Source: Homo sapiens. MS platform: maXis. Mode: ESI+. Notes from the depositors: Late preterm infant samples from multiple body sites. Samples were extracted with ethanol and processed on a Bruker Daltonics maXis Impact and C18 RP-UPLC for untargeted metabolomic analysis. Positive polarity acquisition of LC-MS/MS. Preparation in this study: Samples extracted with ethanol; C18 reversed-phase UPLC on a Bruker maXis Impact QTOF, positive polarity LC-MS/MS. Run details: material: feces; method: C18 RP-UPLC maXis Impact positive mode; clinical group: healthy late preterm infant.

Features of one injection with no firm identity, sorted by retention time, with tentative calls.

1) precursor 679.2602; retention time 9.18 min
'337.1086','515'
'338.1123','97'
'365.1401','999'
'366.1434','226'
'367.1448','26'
Candidate ion formulas, none certain: C31H44NaO15+ (score 0.12, explains 93%).

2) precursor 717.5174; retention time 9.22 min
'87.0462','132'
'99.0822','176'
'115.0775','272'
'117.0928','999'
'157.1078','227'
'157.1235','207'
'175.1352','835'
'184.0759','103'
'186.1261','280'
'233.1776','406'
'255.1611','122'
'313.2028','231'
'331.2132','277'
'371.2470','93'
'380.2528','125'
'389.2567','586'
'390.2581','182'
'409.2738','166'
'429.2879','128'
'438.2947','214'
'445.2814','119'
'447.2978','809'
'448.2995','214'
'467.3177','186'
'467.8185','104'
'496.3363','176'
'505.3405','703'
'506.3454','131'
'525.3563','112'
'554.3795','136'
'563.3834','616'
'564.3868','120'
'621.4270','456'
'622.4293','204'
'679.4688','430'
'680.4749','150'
Candidate ion formulas, none certain: C40H69N4O7+ (score 0.10, explains 95%). Small ions: 117.0928 C6H13O2+, 115.0775 C6H11O2+, 99.0822 C6H11O+.

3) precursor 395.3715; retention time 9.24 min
'81.0723','264'
'91.0567','105'
'93.0716','199' [C7H9+]
'95.0873','337' [C7H11+]
'105.0710','277' [C8H9+]
'107.0880','169'
'109.1035','202'
'117.0716','146' [C9H9+]
'119.0871','119' [C9H11+]
'121.1001','78'
'123.1189','83' [C9H15+]
'131.0880','288'
'133.1030','548' [C10H13+]
'134.1061','78'
'135.1191','126'
'137.1327','88' [C10H17+]
'143.0875','93' [C11H11+]
'145.1035','952'
'146.1076','89'
'147.1186','675' [C11H15+]
'148.1229','77'
'149.1343','131' [C11H17+]
'157.1040','323'
'159.1186','999' [C12H15+]
'160.1251','100'
'161.1354','176'
'171.1183','90' [C13H15+]
'173.1360','209'
'185.1362','118'
'187.1506','95' [C14H19+]
'199.1503','234' [C15H19+]
'213.1673','192'
'215.1817','86' [C16H23+]
'241.1990','115'
'255.2113','112' [C19H27+]
'395.3727','921' [precursor]
Likely formula C29H50O2 ([M+H-2H2O]+, ion C29H47+). Class: Steroids and steroid derivatives. (p = 0.90)

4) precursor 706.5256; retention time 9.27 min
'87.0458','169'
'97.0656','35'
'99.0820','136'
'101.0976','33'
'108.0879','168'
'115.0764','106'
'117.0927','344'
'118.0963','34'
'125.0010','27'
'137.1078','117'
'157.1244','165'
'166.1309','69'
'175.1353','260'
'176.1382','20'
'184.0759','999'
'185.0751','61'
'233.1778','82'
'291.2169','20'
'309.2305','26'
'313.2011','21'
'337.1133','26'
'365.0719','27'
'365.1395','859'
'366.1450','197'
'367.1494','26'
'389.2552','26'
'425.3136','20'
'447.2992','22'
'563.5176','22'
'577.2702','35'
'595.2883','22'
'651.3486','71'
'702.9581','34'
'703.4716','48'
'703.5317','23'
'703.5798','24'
Small ions: 157.1244 C9H17O2+, 117.0927 C6H13O2+, 99.0820 C6H11O+, 87.0458 C4H7O2+.

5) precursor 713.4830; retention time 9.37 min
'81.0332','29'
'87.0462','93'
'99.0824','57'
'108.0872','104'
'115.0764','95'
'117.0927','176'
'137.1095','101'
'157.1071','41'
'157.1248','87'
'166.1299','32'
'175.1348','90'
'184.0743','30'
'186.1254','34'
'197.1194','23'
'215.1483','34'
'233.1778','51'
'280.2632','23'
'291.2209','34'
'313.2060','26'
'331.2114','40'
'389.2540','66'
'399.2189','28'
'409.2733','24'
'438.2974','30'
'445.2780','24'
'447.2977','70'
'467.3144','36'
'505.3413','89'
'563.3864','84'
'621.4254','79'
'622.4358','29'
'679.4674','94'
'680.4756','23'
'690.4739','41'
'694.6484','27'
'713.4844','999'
Small ions: 137.1095 C8H13N2+, 117.0927 C6H13O2+, 99.0824 C6H11O+.

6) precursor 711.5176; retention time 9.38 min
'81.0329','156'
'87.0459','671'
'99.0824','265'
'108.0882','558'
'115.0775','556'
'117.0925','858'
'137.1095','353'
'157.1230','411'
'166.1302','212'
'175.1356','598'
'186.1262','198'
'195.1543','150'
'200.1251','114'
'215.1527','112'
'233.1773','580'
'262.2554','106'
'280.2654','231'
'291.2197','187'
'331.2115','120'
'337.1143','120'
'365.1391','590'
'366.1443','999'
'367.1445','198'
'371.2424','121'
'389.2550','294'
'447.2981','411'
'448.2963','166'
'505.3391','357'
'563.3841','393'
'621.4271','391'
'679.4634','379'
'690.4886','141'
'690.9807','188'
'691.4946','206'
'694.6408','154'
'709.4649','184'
Small ions: 137.1095 C8H13N2+, 115.0775 C6H11O2+, 99.0824 C6H11O+, 87.0459 C4H7O2+.

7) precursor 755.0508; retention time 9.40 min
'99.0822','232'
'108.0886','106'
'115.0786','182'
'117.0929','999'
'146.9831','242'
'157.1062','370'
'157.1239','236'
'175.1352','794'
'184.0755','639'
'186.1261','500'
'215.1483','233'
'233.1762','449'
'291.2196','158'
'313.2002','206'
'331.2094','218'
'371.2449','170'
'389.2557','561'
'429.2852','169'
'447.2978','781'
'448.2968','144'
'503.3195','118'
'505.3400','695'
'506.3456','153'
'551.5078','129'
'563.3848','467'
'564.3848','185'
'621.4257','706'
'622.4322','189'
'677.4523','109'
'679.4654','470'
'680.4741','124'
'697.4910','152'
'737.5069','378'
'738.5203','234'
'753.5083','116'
Small ions: 117.0929 C6H13O2+, 99.0822 C6H11O+.

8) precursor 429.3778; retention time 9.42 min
'81.0719','54'
'95.0876','119'
'97.1029','29' [C7H13+]
'107.0868','42' [C8H11+]
'109.1022','65' [C8H13+]
'111.1193','24'
'119.0882','29'
'121.1028','47' [C9H13+]
'123.1188','44' [C9H15+]
'131.0878','38'
'133.1032','46' [C10H13+]
'135.1187','73' [C10H15+]
'145.1033','43' [C11H13+]
'147.1185','50' [C11H15+]
'149.0974','26' [C10H13O+]
'149.1336','24' [C11H17+]
'157.1032','89' [C12H13+]
'159.1180','79' [C12H15+]
'161.0982','29' [C11H13O+]
'163.1126','42' [C11H15O+]
'171.1193','24' [C13H15+]
'173.1346','26' [C13H17+]
'175.1145','126'
'189.1299','33' [C13H17O+]
'199.1507','39' [C15H19+]
'211.1517','43'
'213.1664','32' [C16H21+]
'227.1806','24' [C17H23+]
'239.1808','26'
'253.1996','33'
'271.2082','39' [C19H27O+]
'393.3548','90' [C29H45+ (loss of 2 H2O)]
'394.3592','33'
'411.3661','222' [C29H47O+ (loss of H2O)]
'412.3701','65'
'429.3776','999' [precursor]
[M+H]+ of C29H48O2; a weak lead is CCC(CCC(C)C1CCC2C3C(=O)C=C4CC(O)CCC4(C)C3CCC12C)C(C)C or something close to it. Class: Steroids and steroid derivatives. (p = 0.51).
Ranked candidates for C29H48O2 [M+H]+: CCC(CCC(C)C1CCC2C3C(=O)C=C4CC(O)CCC4(C)C3CCC12C)C(C)C: 34%; CCC(CCC(C)C1CCC2C3C(C=O)=C4CC(O)CCC4(C)C3CCC12C)C(C)C: 8%; Stigmastane-3,6-dione, CCC(CCC(C)C1CCC2C3CC(=O)C4CC(=O)CCC4(C)C3CCC12C)C(C)C: 4%; none of these: 54%

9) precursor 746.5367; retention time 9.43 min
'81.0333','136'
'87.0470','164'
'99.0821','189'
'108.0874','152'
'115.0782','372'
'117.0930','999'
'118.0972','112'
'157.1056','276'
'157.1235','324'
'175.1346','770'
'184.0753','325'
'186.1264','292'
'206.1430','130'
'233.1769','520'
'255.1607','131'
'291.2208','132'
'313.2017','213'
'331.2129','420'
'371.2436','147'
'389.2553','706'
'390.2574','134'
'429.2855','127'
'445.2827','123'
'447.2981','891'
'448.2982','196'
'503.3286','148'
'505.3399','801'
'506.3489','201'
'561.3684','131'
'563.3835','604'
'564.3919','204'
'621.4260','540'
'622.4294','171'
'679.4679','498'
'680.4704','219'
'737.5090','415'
Small ions: 117.0930 C6H13O2+, 99.0821 C6H11O+.

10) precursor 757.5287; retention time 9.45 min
'87.0471','8'
'99.0821','10' [C6H11O+]
'115.0774','11' [C6H11O2+]
'117.0930','38' [C6H13O2+]
'146.9844','6' [C4H4O4P+]
'157.1066','24'
'175.1348','28' [C9H19O3+]
'184.0756','63'
'186.1259','24' [C11H17NNa+]
'215.1458','13' [C15H19O+]
'233.1768','13'
'244.1696','7'
'291.2179','5'
'313.2001','11'
'331.2118','14'
'332.2132','6'
'371.2454','10'
'389.2565','45'
'390.2603','8'
'445.2374','9'
'445.2805','7'
'447.2986','46'
'448.3028','12'
'503.3217','7' [C23H49N2NaO6P+]
'505.3384','43'
'506.3404','9'
'561.3699','8'
'563.3831','41'
'564.3824','10'
'621.4252','39'
'622.4294','14'
'679.4710','32'
'680.4741','13'
'737.5103','19'
'738.5161','9'
'757.5290','999' [precursor]
Best ion formula, uncertain: C42H75N2NaO6P+. Another ion of the same compound would help confirm this. (p = 0.89)

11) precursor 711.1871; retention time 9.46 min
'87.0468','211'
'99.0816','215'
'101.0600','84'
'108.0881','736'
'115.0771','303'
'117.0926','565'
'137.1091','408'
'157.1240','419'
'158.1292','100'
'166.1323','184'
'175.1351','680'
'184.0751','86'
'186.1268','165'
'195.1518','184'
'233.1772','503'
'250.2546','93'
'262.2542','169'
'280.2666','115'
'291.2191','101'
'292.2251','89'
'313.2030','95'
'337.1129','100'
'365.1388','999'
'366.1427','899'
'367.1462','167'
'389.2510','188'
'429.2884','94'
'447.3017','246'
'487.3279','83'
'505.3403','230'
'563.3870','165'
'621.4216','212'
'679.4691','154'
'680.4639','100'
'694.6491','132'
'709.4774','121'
Small ions: 137.1091 C8H13N2+, 115.0771 C6H11O2+.

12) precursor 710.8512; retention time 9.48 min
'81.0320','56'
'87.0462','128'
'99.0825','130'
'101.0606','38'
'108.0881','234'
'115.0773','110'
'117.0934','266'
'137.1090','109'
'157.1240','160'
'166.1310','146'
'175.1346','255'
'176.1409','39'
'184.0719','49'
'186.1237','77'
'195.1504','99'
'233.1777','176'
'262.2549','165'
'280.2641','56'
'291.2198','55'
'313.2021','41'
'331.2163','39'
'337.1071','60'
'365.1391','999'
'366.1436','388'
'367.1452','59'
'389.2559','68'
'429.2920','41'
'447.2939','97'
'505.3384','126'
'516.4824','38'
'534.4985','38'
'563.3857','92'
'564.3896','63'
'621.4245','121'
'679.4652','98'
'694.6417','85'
Small ions: 137.1090 C8H13N2+, 115.0773 C6H11O2+, 99.0825 C6H11O+.

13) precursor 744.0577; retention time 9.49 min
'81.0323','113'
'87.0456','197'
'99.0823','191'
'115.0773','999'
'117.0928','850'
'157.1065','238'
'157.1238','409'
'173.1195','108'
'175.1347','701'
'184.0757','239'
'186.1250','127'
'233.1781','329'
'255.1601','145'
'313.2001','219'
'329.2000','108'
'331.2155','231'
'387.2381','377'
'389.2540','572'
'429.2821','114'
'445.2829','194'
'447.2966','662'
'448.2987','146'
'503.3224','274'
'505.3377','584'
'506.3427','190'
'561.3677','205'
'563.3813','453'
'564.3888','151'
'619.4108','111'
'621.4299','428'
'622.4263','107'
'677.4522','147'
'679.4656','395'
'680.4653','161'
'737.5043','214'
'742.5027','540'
Small ions: 117.0928 C6H13O2+, 115.0773 C6H11O2+, 99.0823 C6H11O+, 87.0456 C4H7O2+.

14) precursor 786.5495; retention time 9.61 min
'81.0336','10' [C5H5O+]
'87.0466','8'
'99.0823','15' [C6H11O+]
'108.0886','11'
'115.0767','11' [C6H11O2+]
'117.0930','44' [C6H13O2+]
'157.1059','29'
'157.1215','18' [C9H17O2+]
'175.1348','42' [C9H19O3+]
'184.0744','17'
'186.1261','30' [C11H17NNa+]
'197.1167','6'
'215.1485','15'
'233.1762','21' [C12H25O4+]
'273.1914','9'
'291.2204','7'
'313.2018','14'
'331.2117','12'
'371.2455','6'
'389.2549','41'
'390.2565','9'
'429.2870','6'
'447.2980','53'
'448.3031','11'
'505.3383','45'
'506.3470','12'
'561.3673','9' [C31H55NaO5P+]
'563.3810','46'
'564.3849','17'
'621.4257','42'
'622.4294','13'
'679.4698','32'
'680.4680','13'
'737.5131','28'
'738.5146','13'
'786.5498','999' [precursor]
Best ion formula, uncertain: C44H78NNaO7P+. Another ion of the same compound would help confirm this. (p = 0.78)

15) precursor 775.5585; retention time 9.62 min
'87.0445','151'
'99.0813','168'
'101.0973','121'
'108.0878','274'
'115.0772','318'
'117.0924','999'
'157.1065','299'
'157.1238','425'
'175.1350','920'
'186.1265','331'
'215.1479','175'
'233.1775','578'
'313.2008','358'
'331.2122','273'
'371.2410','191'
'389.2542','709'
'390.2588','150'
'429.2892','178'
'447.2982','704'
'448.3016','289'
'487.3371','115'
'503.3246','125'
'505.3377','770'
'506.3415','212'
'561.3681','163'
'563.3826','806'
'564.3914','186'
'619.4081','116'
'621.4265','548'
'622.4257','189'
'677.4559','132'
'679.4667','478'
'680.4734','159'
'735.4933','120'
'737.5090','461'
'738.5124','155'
Small ions: 115.0772 C6H11O2+, 87.0445 C4H7O2+.
